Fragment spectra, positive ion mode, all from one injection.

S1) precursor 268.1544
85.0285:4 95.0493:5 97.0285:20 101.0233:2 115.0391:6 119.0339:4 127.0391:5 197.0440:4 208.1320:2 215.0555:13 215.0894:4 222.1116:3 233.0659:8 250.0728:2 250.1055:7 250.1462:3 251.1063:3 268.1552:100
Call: Tentative composition C14H22NO4+. RT = 76 s

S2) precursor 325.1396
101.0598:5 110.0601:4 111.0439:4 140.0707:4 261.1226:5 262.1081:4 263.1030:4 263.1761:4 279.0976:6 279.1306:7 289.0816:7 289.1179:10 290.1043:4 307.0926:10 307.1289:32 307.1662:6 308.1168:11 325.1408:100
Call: Ion C15H21N2O6+, likely [M+H]+ of C15H20N2O6; structure open. Confidence 0.74. RT = 78 s.
Peak formulas, by exact mass: 101.0598 C5H9O2+; 110.0601 C6H8NO+; 111.0439 C6H7O2+; 140.0707 C7H10NO2+ (C8H11NO4 lost); 262.1081 C14H16NO4+ (CH5NO2 lost); 263.1030 C13H15N2O4+ (C2H6O2 lost); 279.0976 C13H15N2O5+ (C2H6O lost); 289.1179 C15H17N2O4+ (2 H2O lost); 307.1289 C15H19N2O5+ (H2O lost); 325.1408 C15H21N2O6+ precursor

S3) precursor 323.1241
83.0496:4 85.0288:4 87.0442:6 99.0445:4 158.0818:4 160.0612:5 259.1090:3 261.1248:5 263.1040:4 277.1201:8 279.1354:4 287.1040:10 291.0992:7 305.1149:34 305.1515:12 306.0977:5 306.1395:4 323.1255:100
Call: Ion formula C15H19N2O6+; adduct and structure open. RT = 78 s

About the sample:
Source given for the study: environmental samples
Acquired on: Q Exactive
Study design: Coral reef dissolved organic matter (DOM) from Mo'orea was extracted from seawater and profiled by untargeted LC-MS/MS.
Setting: coral reef, Mo'orea
Material: seawater DOM (PPL extract)
Method: Q Exactive LC-MS/MS, PPL extract
Project: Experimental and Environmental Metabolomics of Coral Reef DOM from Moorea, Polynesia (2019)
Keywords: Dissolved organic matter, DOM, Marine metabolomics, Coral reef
